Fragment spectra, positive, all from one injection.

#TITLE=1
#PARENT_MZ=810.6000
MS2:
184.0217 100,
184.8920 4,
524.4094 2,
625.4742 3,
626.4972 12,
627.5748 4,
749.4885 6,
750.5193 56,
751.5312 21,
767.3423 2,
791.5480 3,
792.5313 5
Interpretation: Ion formula probably C46H85NO8P+. Eluted at 1273 s.

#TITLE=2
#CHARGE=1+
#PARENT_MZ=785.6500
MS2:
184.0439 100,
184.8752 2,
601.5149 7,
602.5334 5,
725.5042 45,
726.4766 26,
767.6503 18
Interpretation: Likely the lipid SM 40:2;O2 (C45H89N2O6P, [M+H]+). Confidence 0.85. Eluted at 1315 s.

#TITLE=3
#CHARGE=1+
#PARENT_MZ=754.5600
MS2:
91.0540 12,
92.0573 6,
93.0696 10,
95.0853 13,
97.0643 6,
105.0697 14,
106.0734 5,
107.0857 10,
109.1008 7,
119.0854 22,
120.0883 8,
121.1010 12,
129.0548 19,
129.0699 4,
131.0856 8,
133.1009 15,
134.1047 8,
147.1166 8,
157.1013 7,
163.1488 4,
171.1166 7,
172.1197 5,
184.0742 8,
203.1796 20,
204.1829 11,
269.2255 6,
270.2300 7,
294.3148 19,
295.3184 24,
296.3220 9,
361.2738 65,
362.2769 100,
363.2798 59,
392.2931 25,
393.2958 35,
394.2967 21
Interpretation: Fragments with one fitting formula: 171.1166 C13H15+, 157.1013 C12H13+, 147.1166 C11H15+, 133.1009 C10H13+, 131.0856 C10H11+, 129.0548 C6H9O3+, 121.1010 C9H13+, 119.0854 C9H11+, 109.1008 C8H13+, 107.0857 C8H11+, 105.0697 C8H9+, 97.0643 C6H9O+, 95.0853 C7H11+, 93.0696 C7H9+, 91.0540 C7H7+. Eluted at 1306 s.

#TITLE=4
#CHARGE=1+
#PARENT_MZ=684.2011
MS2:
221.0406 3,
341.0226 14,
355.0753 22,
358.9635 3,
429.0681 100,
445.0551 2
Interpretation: Likely siloxane background ion. A better scan would help confirm this. Confidence 0.93. Eluted at 1298 s.

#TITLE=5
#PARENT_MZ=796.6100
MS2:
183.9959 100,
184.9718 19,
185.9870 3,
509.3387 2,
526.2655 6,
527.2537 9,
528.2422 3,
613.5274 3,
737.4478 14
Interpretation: Ion formula probably C46H85NO7P+. What was isolated is the M+2 isotope of that ion. Eluted at 1286 s.

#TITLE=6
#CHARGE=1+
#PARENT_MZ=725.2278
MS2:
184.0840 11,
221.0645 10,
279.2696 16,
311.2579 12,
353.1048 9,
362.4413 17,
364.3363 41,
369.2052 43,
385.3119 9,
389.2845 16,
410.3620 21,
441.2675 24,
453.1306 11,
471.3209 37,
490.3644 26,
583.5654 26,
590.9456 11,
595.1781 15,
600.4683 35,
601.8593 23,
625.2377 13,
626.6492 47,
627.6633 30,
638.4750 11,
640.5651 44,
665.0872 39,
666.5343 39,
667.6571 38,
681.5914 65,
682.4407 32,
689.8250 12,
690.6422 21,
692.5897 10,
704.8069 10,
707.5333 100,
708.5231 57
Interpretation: Ion formula probably C33H41O18+. Much of the strong signal is not assigned to this ion. Eluted at 1293 s.

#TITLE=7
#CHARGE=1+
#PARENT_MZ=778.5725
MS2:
294.2543 3,
361.2199 5,
387.2400 46 "C23H33NO4+•",
392.2370 100 "C29H30N+",
418.2327 21,
637.4977 7,
760.5104 15
Interpretation: Ion formula probably C45H81NO7P+. A better scan would help confirm this. Confidence 0.69. Eluted at 1309 s.

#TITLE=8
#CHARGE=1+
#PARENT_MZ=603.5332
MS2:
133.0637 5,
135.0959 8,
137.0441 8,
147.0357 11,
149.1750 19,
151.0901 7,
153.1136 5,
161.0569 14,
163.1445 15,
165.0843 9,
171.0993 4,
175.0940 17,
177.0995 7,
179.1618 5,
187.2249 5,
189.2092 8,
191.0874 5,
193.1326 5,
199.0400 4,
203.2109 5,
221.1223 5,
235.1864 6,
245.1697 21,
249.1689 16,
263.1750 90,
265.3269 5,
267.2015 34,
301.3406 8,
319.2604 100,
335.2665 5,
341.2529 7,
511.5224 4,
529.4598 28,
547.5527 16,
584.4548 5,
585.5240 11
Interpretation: Ion formula probably C39H71O4+. Much of the strong signal is not assigned to this ion. Eluted at 1273 s.

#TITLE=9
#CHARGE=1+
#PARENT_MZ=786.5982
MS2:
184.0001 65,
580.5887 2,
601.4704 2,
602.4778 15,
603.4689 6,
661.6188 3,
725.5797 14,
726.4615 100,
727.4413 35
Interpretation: Ion formula probably C44H85NO8P+. Much of the strong signal is not assigned to this ion. Eluted at 1311 s.

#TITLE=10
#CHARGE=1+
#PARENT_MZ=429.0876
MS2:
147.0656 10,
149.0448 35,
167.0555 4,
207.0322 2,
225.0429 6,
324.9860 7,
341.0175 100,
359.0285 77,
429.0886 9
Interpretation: Likely siloxane background ion. Confidence 0.95. Eluted at 1294 s.

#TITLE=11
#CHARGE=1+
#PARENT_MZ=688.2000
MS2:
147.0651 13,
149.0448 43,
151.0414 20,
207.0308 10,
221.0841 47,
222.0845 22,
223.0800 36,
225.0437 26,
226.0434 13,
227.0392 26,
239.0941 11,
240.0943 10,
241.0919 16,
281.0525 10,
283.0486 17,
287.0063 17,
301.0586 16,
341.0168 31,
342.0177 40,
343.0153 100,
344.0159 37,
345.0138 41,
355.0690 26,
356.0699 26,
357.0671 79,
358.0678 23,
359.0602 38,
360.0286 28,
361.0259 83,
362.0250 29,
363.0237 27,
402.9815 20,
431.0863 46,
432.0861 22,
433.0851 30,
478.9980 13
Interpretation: Fragments with one fitting formula: 149.0448 C5H9O5+, 147.0651 C6H11O4+. Eluted at 1291 s.

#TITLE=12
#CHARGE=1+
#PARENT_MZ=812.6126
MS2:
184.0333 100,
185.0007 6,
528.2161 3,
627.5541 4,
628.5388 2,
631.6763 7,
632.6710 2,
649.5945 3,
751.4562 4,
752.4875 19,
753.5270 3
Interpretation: Ion formula C46H87NO8P+; adduct and structure open. A better scan would help confirm this. Eluted at 1262 s.

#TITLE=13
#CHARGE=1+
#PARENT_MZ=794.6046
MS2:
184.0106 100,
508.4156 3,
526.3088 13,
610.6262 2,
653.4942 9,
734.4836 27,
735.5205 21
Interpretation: Ion formula probably C46H85NO7P+. Much of the strong signal is not assigned to this ion. Eluted at 1292 s.

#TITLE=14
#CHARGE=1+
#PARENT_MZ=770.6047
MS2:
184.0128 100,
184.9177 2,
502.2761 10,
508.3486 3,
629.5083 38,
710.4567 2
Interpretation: Ion formula probably C44H85NO7P+. Class: Glycerophospholipids. A better scan would help confirm this. Confidence 0.82. Eluted at 1306 s.

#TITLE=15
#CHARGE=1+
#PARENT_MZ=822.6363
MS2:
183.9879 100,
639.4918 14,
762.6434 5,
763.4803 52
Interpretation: Ion formula probably C48H89NO7P+. A better scan would help confirm this. Eluted at 1300 s.

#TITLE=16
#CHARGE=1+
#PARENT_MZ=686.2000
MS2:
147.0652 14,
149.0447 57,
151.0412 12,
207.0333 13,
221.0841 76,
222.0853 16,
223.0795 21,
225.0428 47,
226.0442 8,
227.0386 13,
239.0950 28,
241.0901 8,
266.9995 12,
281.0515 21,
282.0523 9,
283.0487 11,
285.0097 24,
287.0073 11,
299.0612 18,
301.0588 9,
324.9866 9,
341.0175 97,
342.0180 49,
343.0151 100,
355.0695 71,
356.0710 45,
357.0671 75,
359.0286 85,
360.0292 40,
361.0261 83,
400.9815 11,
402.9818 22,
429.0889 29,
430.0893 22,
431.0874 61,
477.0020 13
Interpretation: Fragments with one fitting formula: 149.0447 C5H9O5+, 147.0652 C6H11O4+. Eluted at 1299 s.

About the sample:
Species: Homo sapiens
Acquired on: LTQ Velos ETD
Study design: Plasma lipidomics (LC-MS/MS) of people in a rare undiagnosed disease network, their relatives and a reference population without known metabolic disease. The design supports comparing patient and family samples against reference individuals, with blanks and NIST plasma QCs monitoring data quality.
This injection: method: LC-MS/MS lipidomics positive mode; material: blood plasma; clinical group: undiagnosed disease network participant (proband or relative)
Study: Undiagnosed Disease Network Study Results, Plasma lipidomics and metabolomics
